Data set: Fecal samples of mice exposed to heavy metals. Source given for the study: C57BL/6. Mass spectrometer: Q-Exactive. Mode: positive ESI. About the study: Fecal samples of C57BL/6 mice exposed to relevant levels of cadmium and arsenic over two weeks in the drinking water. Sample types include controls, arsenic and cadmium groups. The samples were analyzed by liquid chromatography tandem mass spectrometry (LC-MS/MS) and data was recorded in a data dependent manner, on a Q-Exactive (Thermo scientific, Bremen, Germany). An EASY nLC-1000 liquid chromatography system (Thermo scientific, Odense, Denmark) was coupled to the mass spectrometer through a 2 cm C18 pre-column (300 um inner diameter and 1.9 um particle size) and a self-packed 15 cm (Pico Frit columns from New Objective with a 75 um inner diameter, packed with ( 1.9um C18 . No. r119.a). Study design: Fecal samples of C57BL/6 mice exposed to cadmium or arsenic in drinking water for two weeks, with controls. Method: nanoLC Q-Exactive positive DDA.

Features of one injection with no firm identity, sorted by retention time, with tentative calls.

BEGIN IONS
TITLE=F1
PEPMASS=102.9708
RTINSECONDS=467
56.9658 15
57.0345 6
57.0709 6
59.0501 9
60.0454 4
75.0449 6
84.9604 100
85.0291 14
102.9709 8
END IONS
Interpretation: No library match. Formula: undetermined. Mass differences fit H2O to 84.9604, CH2O2 to 56.9658.

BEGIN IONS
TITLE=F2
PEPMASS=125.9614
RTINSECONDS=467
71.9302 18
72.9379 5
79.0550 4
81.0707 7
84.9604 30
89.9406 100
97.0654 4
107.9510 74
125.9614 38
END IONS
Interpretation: Likely inorganic or metal-containing ion. Estimated probability 0.80.

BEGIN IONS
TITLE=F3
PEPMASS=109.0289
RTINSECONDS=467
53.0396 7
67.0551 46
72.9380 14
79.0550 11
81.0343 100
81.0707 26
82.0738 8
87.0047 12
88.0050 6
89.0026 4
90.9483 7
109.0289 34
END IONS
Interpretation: Ion formula C6H5O2+; adduct and structure open.

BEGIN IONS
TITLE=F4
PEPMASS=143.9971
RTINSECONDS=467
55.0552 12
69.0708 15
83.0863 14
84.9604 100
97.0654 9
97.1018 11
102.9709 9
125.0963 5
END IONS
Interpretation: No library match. Formula: undetermined.

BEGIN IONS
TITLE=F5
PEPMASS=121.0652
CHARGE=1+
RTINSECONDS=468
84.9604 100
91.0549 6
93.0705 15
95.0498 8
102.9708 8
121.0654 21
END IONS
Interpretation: Ion formula C8H9O+; adduct and structure open. A better scan would help confirm this. Much of the strong signal is not assigned to this ion.

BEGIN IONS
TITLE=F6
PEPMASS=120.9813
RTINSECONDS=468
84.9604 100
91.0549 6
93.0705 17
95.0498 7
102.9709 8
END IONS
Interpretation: Likely inorganic or metal-containing ion. Estimated probability 0.80.

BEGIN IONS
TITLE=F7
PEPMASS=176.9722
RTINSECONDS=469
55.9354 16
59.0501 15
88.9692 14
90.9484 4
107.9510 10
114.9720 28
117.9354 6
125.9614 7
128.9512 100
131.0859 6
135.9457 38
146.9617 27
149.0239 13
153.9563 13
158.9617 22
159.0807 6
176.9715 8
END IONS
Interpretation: Likely inorganic or metal-containing ion. Estimated probability 0.80.

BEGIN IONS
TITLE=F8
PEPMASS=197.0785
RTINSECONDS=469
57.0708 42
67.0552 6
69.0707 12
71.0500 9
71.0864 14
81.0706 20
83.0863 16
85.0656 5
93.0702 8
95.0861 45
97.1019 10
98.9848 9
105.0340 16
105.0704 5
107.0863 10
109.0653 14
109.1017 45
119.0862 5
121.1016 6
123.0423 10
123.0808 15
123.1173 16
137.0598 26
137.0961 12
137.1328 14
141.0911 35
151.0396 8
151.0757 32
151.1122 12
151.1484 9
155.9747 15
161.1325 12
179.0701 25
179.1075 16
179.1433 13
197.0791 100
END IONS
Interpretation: Best ion formula, uncertain: C8H14NaO4+. This ion alone may not settle the call. Estimated probability 0.82.
Assigned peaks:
197.0791: C8H14NaO4+ (precursor)
137.0598: C8H9O2+ loss of H5NaO2
123.0423: C5H8NaO2+ loss of C3H6O2
109.0653: C7H9O+ loss of CH5NaO3
105.0704: C8H9+ loss of H5NaO4
105.0340: C7H5O+ loss of CH9NaO3
95.0861: C7H11+
93.0702: C7H9+
85.0656: C5H9O+
83.0863: C6H11+
81.0706: C6H9+
71.0864: C5H11+
71.0500: C4H7O+
69.0707: C5H9+
67.0552: C5H7+
57.0708: C4H9+

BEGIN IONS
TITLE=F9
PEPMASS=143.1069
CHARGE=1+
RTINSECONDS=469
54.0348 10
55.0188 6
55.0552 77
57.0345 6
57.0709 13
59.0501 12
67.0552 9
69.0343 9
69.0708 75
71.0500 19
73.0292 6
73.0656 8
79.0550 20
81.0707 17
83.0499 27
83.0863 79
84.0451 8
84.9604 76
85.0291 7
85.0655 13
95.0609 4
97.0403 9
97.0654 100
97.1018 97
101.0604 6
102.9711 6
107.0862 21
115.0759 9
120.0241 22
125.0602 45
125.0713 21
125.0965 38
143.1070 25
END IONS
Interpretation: Ion C8H15O2+, likely [M+H]+ of C8H14O2; structure open. Estimated probability 0.83.
Assigned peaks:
143.1070: C8H15O2+ (precursor)
125.0965: C8H13O+ loss of H2O
115.0759: C6H11O2+ loss of C2H4
107.0862: C8H11+ loss of 2 H2O
101.0604: C5H9O2+ loss of C3H6
97.1018: C7H13+ loss of CH2O2
97.0654: C6H9O+ loss of C2H6O
85.0655: C5H9O+ loss of C3H6O
85.0291: C4H5O2+ loss of C4H10
83.0863: C6H11+ loss of C2H4O2
83.0499: C5H7O+ loss of C3H8O
81.0707: C6H9+ loss of C2H6O2
79.0550: C6H7+ loss of C2H8O2
73.0656: C4H9O+ loss of C4H6O
73.0292: C3H5O2+ loss of C5H10
71.0500: C4H7O+ loss of C4H8O
69.0708: C5H9+ loss of C3H6O2
69.0343: C4H5O+ loss of C4H10O
67.0552: C5H7+ loss of C3H8O2
59.0501: C3H7O+ loss of C5H8O
57.0709: C4H9+ loss of C4H6O2
57.0345: C3H5O+ loss of C5H10O
55.0552: C4H7+ loss of C4H8O2
55.0188: C3H3O+ loss of C5H12O

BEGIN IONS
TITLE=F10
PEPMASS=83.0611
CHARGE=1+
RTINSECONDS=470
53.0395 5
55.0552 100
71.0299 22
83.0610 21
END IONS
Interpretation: Ion C4H7N2+, likely [M+H]+ of C4H6N2; structure open.

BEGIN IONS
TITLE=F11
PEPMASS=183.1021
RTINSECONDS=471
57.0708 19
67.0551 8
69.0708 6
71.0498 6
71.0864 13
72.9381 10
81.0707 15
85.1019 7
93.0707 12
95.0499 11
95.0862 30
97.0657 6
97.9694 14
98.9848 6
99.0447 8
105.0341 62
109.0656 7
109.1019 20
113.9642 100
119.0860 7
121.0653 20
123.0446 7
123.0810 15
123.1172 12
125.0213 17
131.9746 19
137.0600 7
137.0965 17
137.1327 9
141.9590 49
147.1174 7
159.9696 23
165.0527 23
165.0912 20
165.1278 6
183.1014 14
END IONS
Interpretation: Ion C10H15O3+, likely [M+H]+ of C10H14O3; structure open. Estimated probability 0.79.
Assigned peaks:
183.1014: C10H15O3+ (precursor)
165.0912: C10H13O2+ loss of H2O
137.0965: C9H13O+ loss of CH2O2
137.0600: C8H9O2+ loss of C2H6O
123.0446: C7H7O2+ loss of C3H8O
121.0653: C8H9O+ loss of C2H6O2
119.0860: C9H11+ loss of CH2O2 + H2O
109.1019: C8H13+ loss of C2H2O3
109.0656: C7H9O+ loss of C3H6O2
105.0341: C7H5O+ loss of C3H10O2
99.0447: C5H7O2+ loss of C5H8O
97.0657: C6H9O+ loss of C4H6O2
95.0862: C7H11+ loss of C3H4O3
95.0499: C6H7O+ loss of C4H8O2
93.0707: C7H9+ loss of C3H6O3
85.1019: C6H13+ loss of C4H2O3
81.0707: C6H9+
71.0864: C5H11+
71.0498: C4H7O+
69.0708: C5H9+
67.0551: C5H7+
57.0708: C4H9+

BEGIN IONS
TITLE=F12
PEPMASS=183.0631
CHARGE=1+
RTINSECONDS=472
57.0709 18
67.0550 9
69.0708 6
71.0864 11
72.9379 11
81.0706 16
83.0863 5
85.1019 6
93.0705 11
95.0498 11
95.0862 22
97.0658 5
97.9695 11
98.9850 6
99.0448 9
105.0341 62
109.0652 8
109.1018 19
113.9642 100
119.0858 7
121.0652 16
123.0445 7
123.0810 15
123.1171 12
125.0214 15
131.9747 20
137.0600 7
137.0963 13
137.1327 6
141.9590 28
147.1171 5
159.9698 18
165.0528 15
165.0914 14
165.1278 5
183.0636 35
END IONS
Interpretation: Best ion formula, uncertain: C7H12NaO4+. This ion alone may not settle the call. Much of the strong signal is not assigned to this ion.

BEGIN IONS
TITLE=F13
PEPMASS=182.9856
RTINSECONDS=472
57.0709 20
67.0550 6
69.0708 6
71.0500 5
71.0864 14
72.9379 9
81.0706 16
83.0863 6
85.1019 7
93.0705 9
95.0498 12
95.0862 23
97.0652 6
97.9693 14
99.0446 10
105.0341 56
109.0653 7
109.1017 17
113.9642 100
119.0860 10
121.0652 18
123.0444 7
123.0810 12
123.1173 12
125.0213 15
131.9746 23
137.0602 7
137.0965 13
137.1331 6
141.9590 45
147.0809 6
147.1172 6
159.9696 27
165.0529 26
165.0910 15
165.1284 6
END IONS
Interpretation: Reads as iron adduct ion (FeC5H7N2O2+). A better scan would help confirm this. Estimated probability 0.76.

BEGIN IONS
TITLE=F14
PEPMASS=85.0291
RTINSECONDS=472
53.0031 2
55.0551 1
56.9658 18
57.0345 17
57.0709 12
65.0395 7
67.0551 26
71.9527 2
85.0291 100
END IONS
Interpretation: Ion C4H5O2+, likely [M+H]+ of C4H4O2; structure open.

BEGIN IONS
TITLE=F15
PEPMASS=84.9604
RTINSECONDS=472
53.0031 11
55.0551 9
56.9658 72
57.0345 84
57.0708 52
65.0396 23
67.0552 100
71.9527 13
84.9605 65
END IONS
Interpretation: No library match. Formula: undetermined. Mass differences fit CO to 56.9658.

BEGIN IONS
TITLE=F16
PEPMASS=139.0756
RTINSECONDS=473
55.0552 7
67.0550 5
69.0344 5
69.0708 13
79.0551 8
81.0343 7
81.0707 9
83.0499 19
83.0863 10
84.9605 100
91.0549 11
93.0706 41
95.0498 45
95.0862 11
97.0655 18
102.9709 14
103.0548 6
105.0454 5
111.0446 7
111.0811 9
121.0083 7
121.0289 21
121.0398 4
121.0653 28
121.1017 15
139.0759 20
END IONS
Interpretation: Ion C8H11O2+, likely [M+H]+ of C8H10O2; structure open. Estimated probability 0.75.
Assigned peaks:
139.0759: C8H11O2+ (precursor)
121.0653: C8H9O+ loss of H2O
111.0811: C7H11O+ loss of CO
111.0446: C6H7O2+ loss of C2H4
103.0548: C8H7+ loss of 2 H2O
97.0655: C6H9O+ loss of C2H2O
95.0862: C7H11+ loss of CO2
95.0498: C6H7O+ loss of C2H4O
93.0706: C7H9+ loss of CH2O2
91.0549: C7H7+ loss of CH4O2
83.0863: C6H11+ loss of C2O2
83.0499: C5H7O+ loss of C3H4O
81.0707: C6H9+ loss of C2H2O2
81.0343: C5H5O+ loss of C3H6O
79.0551: C6H7+ loss of C2H4O2
69.0708: C5H9+ loss of C3H2O2
69.0344: C4H5O+ loss of C4H6O
67.0550: C5H7+ loss of C3H4O2
55.0552: C4H7+ loss of C4H4O2
Candidates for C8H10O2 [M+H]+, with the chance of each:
2-Phenoxyethanol, OCCOc1ccccc1 (0.12)
4-Hydroxyphenylethanol, OCCc1ccc(O)cc1 (0.08)
other (0.80)
